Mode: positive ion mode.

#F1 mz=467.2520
116.0694:4[C5H10NO2+] 191.1187:9[C11H15N2O+] 252.1726:5[C18H22N+] 296.1704:8[C12H26NO7+] 318.2158:8[C18H28N3O2+] 320.1960:4[C17H26N3O3+] 344.2008:4 362.2089:28[C19H28N3O4+] 379.2311:6 423.2575:9[C21H35N4O5+ (CO2 lost)] 425.2398:13[C20H33N4O6+ (C2H2O lost)] 467.2489:100[C22H35N4O7+ (precursor)]
ID: Ion formula probably C22H35N4O7+. This scan alone may not settle the call. RT 2.5 min.
Possible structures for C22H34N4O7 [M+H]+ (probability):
CC(=O)NC(CCCCN=c1ccn(CCCCC(NC(C)=O)C(=O)O)c(C)c1O)C(=O)O 10%
other 90%

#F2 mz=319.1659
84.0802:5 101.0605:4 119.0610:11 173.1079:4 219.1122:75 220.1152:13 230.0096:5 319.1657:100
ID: By mass alone: 101.0605 C5H9O2+, 84.0802 C5H10N+. Formula candidates: C17H23N2O4+ 0.28. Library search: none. RT 2.6 min.

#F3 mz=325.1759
83.0490:1[C5H7O+] 101.0591:2[C5H9O2+] 124.0634:2 125.0704:5[C6H9N2O+] 126.0548:10[C6H8NO2+] 163.0854:2[C9H11N2O+] 179.1190:1 189.1018:3[C11H13N2O+] 207.1131:27[C11H15N2O2+] 208.1159:2 225.1228:34[C11H17N2O3+] 226.1280:3 307.1642:7[C16H23N2O4+ (H2O lost)] 325.1757:100[C16H25N2O5+ (precursor)]
ID: Ion C16H25N2O5+, likely [M+H]+ of C16H24N2O5; structure open. This scan alone may not settle the call. RT 2.8 min.
Possible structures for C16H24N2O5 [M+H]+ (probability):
Z-DAP(BOC)-OL, CC(C)(C)OC(=O)NCC(CO)NC(=O)OCc1ccccc1 9%
CC(C)(C)OC(=O)NC(CO)CNC(=O)OCc1ccccc1 6%
other 85%

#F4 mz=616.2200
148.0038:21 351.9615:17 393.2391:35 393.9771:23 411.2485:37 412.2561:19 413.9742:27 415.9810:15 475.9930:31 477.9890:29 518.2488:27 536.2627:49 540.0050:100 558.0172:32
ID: Ion C26H43NNaO10S2+, likely [M+Na]+ of C26H43NO10S2; structure open. Much of the strong signal is not assigned to this ion. RT 3.8 min.

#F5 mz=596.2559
126.0216:23[C2H8NO3S+] 199.1482:5[C15H19+] 208.0639:13[C7H14NO4S+] 209.1314:8[C16H17+] 213.1633:9[C16H21+] 227.1432:19[C16H19O+] 227.1795:7[C17H23+] 319.2420:18[C24H31+] 337.2524:58[C24H33O+] 338.2565:13 462.2676:100 463.2688:30 464.2697:9 480.2785:6
ID: Tentatively 3-Sulfocholyltaurine, CC(CCC(=O)NCCS(=O)(=O)O)C1CCC2C3C(O)CC4CC(OS(=O)(=O)O)CCC4(C)C3CC(O)C12C or a related isomer (C26H45NO10S2, [M+H]+). Class: Steroids and steroid derivatives. RT 3.9 min.
Possible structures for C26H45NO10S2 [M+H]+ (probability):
3-Sulfocholyltaurine, CC(CCC(=O)NCCS(=O)(=O)O)C1CCC2C3C(O)CC4CC(OS(=O)(=O)O)CCC4(C)C3CC(O)C12C 40%
CC(CCC(=O)NCCS(=O)(=O)O)C1CCC2C3C(OS(=O)(=O)O)CC4CC(O)CCC4(C)C3CC(O)C12C 13%
CC(CCC(=O)NCCS(=O)(=O)O)C1CCC2C3C(OS(=O)(=O)O)C(O)C4CC(O)CCC4(C)C3CCC12C 6%
other 41%

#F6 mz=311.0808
92.0492:19[C6H6N+ from *c1ccc(N)cc1] 108.0438:39[C6H6NO+] 127.0501:5[C5H7N2O2+] 141.0530:4 154.0608:14[C6H8N3O2+ from *Nc1cc(OC)nc(OC)n1] 155.0690:6 156.0114:31[C6H6NO2S+ from *S(=O)(=O)c1ccc(N)cc1] 156.0765:100[C6H10N3O2+ from *Nc1cc(OC)nc(OC)n1] 157.0789:8 173.0577:10 218.0231:11[C6H8N3O4S+ from *S(=O)(=O)Nc1cc(OC)nc(OC)n1] 230.0806:4 245.1034:11[C12H13N4O2+ (H2O2S lost)] 311.0813:9[C12H15N4O4S+ (precursor)]
ID: [M+H]+ of C12H14N4O4S, probably Sulfadimethoxine, COc1cc(NS(=O)(=O)c2ccc(N)cc2)nc(OC)n1. Class: Benzene and substituted derivatives. RT 3.9 min.
Possible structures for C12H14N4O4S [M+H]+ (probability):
Sulfadimethoxine, COc1cc(NS(=O)(=O)c2ccc(N)cc2)nc(OC)n1 79%
sulphamoprine, COc1cc(OC)nc(NS(=O)(=O)c2ccc(N)cc2)n1 9%
Sulfadoxine, COc1ncnc(NS(=O)(=O)c2ccc(N)cc2)c1OC 5%
other 7%

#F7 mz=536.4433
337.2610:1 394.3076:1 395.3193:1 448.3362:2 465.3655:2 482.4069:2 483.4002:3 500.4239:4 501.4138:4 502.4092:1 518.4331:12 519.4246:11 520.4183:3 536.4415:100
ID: The ion is C31H58N3O4+. This scan alone may not settle the call. RT 4.0 min.

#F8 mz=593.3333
343.1657:100[C19H23N2O4+] 344.1719:60[C19H24N2O4+•] 345.1758:13 466.2338:5 467.2404:5[C28H35O6+] 468.2499:10 469.2554:7[C28H37O6+] 470.2625:3 591.3174:17 593.3323:15[C33H45N4O6+ (precursor)]
ID: Ion C33H45N4O6+, likely [M+H]+ of C33H44N4O6; structure open. Class: Tetrapyrroles and derivatives. RT 4.2 min.
Possible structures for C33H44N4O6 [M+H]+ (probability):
CCC1=C(C)C(=O)NC1CC1=NC(=Cc2[nH]c(CC3NC(=O)C(CC)C3C)c(C)c2CCC(=O)O)C(CCC(=O)O)=C1C (in silico) 12%
CCC=C(C)C(Cc1[nH]c(C=C2N=C(CC3NC(=O)C(C)=C3CC)C(C)=C2CCC(=O)O)c(CCC(=O)O)c1C)NC=O 4%
other 84%

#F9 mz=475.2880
147.1133:2 213.1626:1[C16H21+] 417.2832:21 418.2855:3 475.2879:100[C22H44NaO9+ (precursor)]
ID: Tentatively CCCCCCCCOCCOCCOCCOCCOCCOCCOCC(=O)O (C22H44O9, [M+Na]+). This scan alone may not settle the call. RT 5.9 min.
Possible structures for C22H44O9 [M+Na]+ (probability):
CCCCCCCCOCCOCCOCCOCCOCCOCCOCC(=O)O 57%
other 43%

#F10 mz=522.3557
104.1049:20 184.0737:100[C5H15NO4P+] 479.2746:5 481.3349:10 482.3401:8 504.3509:6 522.3563:11[C26H53NO7P+ (precursor)]
ID: The ion is C26H53NO7P+. Class: Glycerophospholipids. This scan alone may not settle the call. RT 6.7 min.

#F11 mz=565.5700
184.8894:14 242.8496:6 281.2939:29[C18H37N2+] 282.2803:100[C18H36NO+] 283.2802:16 299.3064:11[C18H39N2O+] 309.3293:15 310.3101:97[C20H40NO+] 311.3143:19 312.3204:5 327.3368:30[C20H43N2O+]
ID: Likely N-[2-(hexadecanoylamino)ethyl]octadecanamide, CCCCCCCCCCCCCCCCCC(=O)NCCNC(=O)CCCCCCCCCCCCCCC or a close isomer (C36H72N2O2, [M+H]+). RT 9.5 min.
Possible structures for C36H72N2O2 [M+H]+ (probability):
N-[2-(hexadecanoylamino)ethyl]octadecanamide, CCCCCCCCCCCCCCCCCC(=O)NCCNC(=O)CCCCCCCCCCCCCCC 73%
other 27%

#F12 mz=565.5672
281.2949:17[C18H37N2+] 282.2795:100[C18H36NO+] 283.2831:21 284.2899:4 299.3063:21[C18H39N2O+] 300.3087:7 309.3285:18 310.3112:79[C20H40NO+] 311.3144:19 312.3200:2 327.3373:23[C20H43N2O+] 328.3402:7 342.7749:3 565.5678:5[C36H73N2O2+ (precursor)]
ID: Likely N-[2-(hexadecanoylamino)ethyl]octadecanamide, CCCCCCCCCCCCCCCCCC(=O)NCCNC(=O)CCCCCCCCCCCCCCC or a close isomer (C36H72N2O2, [M+H]+). Class: Fatty Acyls. RT 9.6 min.
Possible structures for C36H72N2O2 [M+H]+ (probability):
N-[2-(hexadecanoylamino)ethyl]octadecanamide, CCCCCCCCCCCCCCCCCC(=O)NCCNC(=O)CCCCCCCCCCCCCCC 73%
other 27%

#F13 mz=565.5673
281.2945:18[C18H37N2+] 282.2795:100[C18H36NO+] 283.2842:16 284.2891:2 299.3054:20[C18H39N2O+] 300.3060:3 309.3261:15[C20H41N2+] 310.3109:92[C20H40NO+] 311.3125:20 327.3386:22[C20H43N2O+] 328.3408:4 565.5663:10[C36H73N2O2+ (precursor)]
ID: Likely N-[2-(hexadecanoylamino)ethyl]octadecanamide, CCCCCCCCCCCCCCCCCC(=O)NCCNC(=O)CCCCCCCCCCCCCCC or a close isomer (C36H72N2O2, [M+H]+). Class: Fatty Acyls. RT 9.6 min.
Possible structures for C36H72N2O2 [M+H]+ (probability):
N-[2-(hexadecanoylamino)ethyl]octadecanamide, CCCCCCCCCCCCCCCCCC(=O)NCCNC(=O)CCCCCCCCCCCCCCC 73%
other 27%

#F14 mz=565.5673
281.2956:17[C18H37N2+] 282.2793:95[C18H36NO+] 283.2815:20 299.3052:22[C18H39N2O+] 300.3084:5 309.3266:17[C20H41N2+] 310.3108:100[C20H40NO+] 311.3149:23 312.3135:4 327.3374:21[C20H43N2O+] 328.3401:4 565.5674:5[C36H73N2O2+ (precursor)]
ID: Likely N-[2-(hexadecanoylamino)ethyl]octadecanamide, CCCCCCCCCCCCCCCCCC(=O)NCCNC(=O)CCCCCCCCCCCCCCC or a close isomer (C36H72N2O2, [M+H]+). Class: Fatty Acyls. RT 9.7 min.
Possible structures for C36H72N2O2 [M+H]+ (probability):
N-[2-(hexadecanoylamino)ethyl]octadecanamide, CCCCCCCCCCCCCCCCCC(=O)NCCNC(=O)CCCCCCCCCCCCCCC 73%
other 27%

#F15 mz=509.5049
226.2157:13[C14H28NO+] 253.2634:10[C16H33N2+] 254.2469:100[C16H32NO+] 255.2503:13 271.2737:24[C16H35N2O+] 272.2766:6 281.2939:11[C18H37N2+] 282.2785:88[C18H36NO+] 283.2804:34 299.3080:10 310.3124:11 311.3134:8 408.7902:5 507.3283:5
ID: Tentatively N-[2-(tetradecanoylamino)ethyl]hexadecanamide, CCCCCCCCCCCCCCCC(=O)NCCNC(=O)CCCCCCCCCCCCC or a related isomer (C32H64N2O2, [M+H]+). Class: Fatty Acyls. RT 10.6 min.
Possible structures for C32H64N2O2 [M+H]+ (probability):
N-[2-(tetradecanoylamino)ethyl]hexadecanamide, CCCCCCCCCCCCCCCC(=O)NCCNC(=O)CCCCCCCCCCCCC 50%
other 50%

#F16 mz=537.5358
281.2953:21[C18H37N2+] 282.2795:100[C18H36NO+] 283.2832:20 284.2860:3 299.3043:19[C18H39N2O+] 300.3086:4
ID: Tentatively N-[2-(hexadecanoylamino)ethyl]hexadecanamide, CCCCCCCCCCCCCCCC(=O)NCCNC(=O)CCCCCCCCCCCCCCC or a related isomer (C34H68N2O2, [M+H]+). Class: Fatty Acyls. RT 11.4 min.
Possible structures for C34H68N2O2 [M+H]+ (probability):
N-[2-(hexadecanoylamino)ethyl]hexadecanamide, CCCCCCCCCCCCCCCC(=O)NCCNC(=O)CCCCCCCCCCCCCCC 68%
other 32%

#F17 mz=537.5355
281.2958:15[C18H37N2+] 282.2790:100[C18H36NO+] 283.2822:20 299.3047:19[C18H39N2O+] 300.3093:5 537.5371:4[C34H69N2O2+ (precursor)]
ID: Tentatively N-[2-(hexadecanoylamino)ethyl]hexadecanamide, CCCCCCCCCCCCCCCC(=O)NCCNC(=O)CCCCCCCCCCCCCCC or a related isomer (C34H68N2O2, [M+H]+). Class: Fatty Acyls. RT 11.4 min.
Possible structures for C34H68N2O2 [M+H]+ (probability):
N-[2-(hexadecanoylamino)ethyl]hexadecanamide, CCCCCCCCCCCCCCCC(=O)NCCNC(=O)CCCCCCCCCCCCCCC 68%
other 32%

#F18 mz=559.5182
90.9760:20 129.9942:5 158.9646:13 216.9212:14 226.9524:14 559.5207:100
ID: Reads as inorganic or metal-containing ion. RT 12.0 min.

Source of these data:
Organism or sample type: Mus musculus
MS platform: maXis
Study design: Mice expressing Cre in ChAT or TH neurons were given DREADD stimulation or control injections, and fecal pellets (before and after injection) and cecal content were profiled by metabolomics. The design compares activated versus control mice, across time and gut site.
Latitude and longitude as deposited: 34.15 N, 118.14 W
Treatment: DREADD stimulation
Method: C18 UHPLC maXis positive
Time: post-injection day 9
Extract: 50% methanol
Material: fecal pellet
Genotype: ChAT-Cre
Project: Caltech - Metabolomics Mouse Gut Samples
Tags: mouse, fecal, cecum
MassIVE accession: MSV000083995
